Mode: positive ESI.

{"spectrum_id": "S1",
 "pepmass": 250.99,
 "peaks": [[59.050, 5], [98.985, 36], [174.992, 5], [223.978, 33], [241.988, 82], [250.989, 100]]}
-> Likely inorganic or metal-containing ion. (p = 0.80). Elutes at 4.7 min.

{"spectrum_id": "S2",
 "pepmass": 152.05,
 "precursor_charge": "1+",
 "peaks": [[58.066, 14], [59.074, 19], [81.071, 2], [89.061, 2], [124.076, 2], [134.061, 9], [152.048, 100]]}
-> Low-mass fragments fit 89.061 C4H9O2+. No confident formula. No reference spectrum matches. Elutes at 5.4 min.

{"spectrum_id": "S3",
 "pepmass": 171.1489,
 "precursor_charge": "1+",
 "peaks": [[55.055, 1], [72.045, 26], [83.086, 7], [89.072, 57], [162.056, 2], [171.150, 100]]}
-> Low-mass fragments fit 89.072 C3H9N2O+, 83.086 C6H11+. No confident formula. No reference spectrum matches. Elutes at 5.3 min.

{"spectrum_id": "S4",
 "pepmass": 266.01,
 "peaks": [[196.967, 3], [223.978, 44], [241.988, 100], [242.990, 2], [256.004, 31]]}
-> Likely inorganic or metal-containing ion. (p = 0.80). Elutes at 5.1 min.

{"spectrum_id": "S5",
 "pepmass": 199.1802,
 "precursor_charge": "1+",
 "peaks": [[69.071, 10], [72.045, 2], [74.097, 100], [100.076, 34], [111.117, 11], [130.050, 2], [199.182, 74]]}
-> Low-mass fragments fit 111.117 C8H15+, 100.076 C5H10NO+. No confident formula. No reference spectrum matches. Elutes at 5.2 min.

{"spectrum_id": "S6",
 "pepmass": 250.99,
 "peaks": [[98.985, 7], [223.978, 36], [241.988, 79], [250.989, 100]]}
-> Likely inorganic or metal-containing ion. (p = 0.80). Elutes at 5.2 min.

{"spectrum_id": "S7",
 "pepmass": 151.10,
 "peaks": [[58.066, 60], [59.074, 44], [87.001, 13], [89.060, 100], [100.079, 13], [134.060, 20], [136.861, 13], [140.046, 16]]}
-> No confident formula. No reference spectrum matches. Elutes at 4.8 min.

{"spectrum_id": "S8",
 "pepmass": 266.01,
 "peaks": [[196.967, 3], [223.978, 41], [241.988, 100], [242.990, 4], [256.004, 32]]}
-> Likely inorganic or metal-containing ion. (p = 0.80). Elutes at 5.3 min.

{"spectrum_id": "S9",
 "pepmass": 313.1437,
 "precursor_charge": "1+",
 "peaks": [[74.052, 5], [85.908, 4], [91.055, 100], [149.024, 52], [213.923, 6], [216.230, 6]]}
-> Low-mass fragments fit 91.055 C7H7+. No confident formula. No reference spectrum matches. Elutes at 4.6 min.

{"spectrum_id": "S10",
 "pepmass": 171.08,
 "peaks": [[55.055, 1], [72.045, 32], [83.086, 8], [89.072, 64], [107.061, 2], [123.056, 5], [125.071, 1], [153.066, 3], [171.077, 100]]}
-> Low-mass fragments fit 83.086 C6H11+. No confident formula. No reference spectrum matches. Elutes at 5.2 min.

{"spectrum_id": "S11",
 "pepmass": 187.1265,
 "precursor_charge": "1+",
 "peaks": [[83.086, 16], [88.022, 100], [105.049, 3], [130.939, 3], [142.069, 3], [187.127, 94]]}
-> No confident formula. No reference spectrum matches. Elutes at 4.6 min.

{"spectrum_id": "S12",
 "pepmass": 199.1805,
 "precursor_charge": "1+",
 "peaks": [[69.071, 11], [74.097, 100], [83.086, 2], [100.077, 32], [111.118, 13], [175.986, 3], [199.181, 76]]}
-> Low-mass fragments fit 111.118 C8H15+, 100.077 C5H10NO+. No confident formula. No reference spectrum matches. Elutes at 4.9 min.

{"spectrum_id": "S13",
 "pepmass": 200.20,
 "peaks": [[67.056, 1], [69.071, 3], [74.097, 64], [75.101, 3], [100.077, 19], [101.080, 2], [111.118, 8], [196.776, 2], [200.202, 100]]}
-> Low-mass fragments fit 111.118 C8H15+, 100.077 C5H10NO+. No confident formula. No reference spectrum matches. Elutes at 4.9 min.

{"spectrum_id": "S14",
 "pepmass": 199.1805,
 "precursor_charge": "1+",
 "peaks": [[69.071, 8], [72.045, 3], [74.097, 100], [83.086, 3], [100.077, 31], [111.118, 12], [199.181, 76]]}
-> Low-mass fragments fit 111.118 C8H15+, 100.077 C5H10NO+. No confident formula. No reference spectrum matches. Elutes at 4.5 min.

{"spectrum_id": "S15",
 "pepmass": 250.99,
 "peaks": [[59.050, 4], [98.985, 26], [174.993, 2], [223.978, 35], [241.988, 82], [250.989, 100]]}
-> Likely inorganic or metal-containing ion. (p = 0.80). Elutes at 5.0 min.

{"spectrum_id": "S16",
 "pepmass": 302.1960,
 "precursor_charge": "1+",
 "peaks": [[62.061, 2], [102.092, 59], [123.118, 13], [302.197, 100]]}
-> Low-mass fragments fit 123.118 C9H15+, 102.092 C5H12NO+. No confident formula. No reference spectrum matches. Elutes at 5.4 min.

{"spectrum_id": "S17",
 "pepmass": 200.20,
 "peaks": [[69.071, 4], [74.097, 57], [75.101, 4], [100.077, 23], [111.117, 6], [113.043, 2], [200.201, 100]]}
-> Low-mass fragments fit 111.117 C8H15+, 100.077 C5H10NO+. No confident formula. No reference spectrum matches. Elutes at 4.6 min.

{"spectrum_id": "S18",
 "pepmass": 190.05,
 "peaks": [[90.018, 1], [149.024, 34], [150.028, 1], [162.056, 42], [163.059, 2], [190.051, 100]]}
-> No confident formula. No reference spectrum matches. Elutes at 5.5 min.

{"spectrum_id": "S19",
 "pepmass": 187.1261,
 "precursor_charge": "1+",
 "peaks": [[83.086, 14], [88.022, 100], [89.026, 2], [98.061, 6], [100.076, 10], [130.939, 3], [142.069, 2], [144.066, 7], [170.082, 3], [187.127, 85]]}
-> Low-mass fragments fit 83.086 C6H11+. No confident formula. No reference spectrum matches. Elutes at 5.3 min.

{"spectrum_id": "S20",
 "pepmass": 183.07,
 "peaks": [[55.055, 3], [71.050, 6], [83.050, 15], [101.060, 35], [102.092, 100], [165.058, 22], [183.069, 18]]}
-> No confident formula. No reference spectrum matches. Elutes at 5.3 min.

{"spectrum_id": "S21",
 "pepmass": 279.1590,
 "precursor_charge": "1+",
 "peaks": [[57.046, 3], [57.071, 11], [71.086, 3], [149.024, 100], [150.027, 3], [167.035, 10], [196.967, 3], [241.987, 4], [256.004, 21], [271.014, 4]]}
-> No confident formula. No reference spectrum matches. Elutes at 5.1 min.

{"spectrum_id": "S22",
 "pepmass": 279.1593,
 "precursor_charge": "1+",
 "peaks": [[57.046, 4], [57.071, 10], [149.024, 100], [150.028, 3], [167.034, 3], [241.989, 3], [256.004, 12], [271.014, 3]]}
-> No confident formula. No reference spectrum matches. Elutes at 4.5 min.

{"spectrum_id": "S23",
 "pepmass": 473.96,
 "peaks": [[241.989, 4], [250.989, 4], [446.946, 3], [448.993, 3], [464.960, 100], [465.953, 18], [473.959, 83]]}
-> Likely inorganic or metal-containing ion. (p = 0.80). Elutes at 5.1 min.

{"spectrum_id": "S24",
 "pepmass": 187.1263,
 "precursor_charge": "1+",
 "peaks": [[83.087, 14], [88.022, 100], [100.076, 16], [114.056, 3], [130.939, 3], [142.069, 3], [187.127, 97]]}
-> No confident formula. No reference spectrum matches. Elutes at 5.0 min.

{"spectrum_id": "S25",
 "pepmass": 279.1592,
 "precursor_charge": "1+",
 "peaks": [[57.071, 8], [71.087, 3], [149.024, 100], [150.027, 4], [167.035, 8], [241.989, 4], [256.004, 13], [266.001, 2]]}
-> No confident formula. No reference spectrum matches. Elutes at 4.9 min.

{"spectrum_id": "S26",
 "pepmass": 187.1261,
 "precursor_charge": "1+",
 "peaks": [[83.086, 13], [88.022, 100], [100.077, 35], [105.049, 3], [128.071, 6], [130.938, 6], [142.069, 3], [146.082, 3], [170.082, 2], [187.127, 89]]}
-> Low-mass fragments fit 83.086 C6H11+. No confident formula. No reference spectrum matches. Elutes at 5.2 min.

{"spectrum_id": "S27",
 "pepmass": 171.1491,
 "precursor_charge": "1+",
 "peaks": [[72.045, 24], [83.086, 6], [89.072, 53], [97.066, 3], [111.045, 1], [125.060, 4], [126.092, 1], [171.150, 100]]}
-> Low-mass fragments fit 97.066 C6H9O+, 89.072 C3H9N2O+, 83.086 C6H11+. No confident formula. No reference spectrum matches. Elutes at 5.5 min.

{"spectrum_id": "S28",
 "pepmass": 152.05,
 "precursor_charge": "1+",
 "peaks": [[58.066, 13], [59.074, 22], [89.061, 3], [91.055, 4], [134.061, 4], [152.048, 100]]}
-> Low-mass fragments fit 89.061 C4H9O2+. No confident formula. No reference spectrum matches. Elutes at 4.4 min.

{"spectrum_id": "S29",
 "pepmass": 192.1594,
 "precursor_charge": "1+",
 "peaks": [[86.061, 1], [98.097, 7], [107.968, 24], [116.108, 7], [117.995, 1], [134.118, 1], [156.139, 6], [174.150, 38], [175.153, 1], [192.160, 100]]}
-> Low-mass fragments fit 174.150 C9H20NO2+. No confident formula. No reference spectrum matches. Elutes at 5.5 min.

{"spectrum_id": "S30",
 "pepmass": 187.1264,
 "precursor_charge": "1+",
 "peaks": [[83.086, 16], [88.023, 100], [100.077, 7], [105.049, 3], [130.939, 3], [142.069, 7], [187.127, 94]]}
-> Low-mass fragments fit 83.086 C6H11+. No confident formula. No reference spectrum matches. Elutes at 4.8 min.

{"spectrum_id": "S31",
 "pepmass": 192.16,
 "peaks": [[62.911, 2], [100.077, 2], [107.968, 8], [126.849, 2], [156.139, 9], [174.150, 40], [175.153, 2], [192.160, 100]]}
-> Low-mass fragments fit 174.150 C9H20NO2+. No confident formula. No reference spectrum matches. Elutes at 5.0 min.

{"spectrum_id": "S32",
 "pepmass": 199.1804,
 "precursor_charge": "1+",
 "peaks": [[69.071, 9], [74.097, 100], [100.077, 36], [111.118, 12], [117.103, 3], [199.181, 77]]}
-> Low-mass fragments fit 111.118 C8H15+, 100.077 C5H10NO+. No confident formula. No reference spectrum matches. Elutes at 5.0 min.

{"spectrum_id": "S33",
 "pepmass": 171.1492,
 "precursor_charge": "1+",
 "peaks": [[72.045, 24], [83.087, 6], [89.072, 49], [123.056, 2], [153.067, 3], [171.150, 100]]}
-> Low-mass fragments fit 89.072 C3H9N2O+. No confident formula. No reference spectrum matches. Elutes at 5.0 min.

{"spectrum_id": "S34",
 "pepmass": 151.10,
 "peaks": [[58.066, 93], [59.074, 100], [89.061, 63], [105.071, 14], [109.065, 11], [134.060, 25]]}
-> Low-mass fragments fit 109.065 C7H9O+. No confident formula. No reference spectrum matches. Elutes at 5.2 min.

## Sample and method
Species: Mesorhizobium_sp
Acquired on: Q Exactive
Preparation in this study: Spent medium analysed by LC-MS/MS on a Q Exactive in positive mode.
Strain: URHA0056
Method: Q Exactive, positive mode, LC-MS/MS
Material: spent medium
Treatment: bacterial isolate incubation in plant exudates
Study: Avena isolates exudates uptake
Accession: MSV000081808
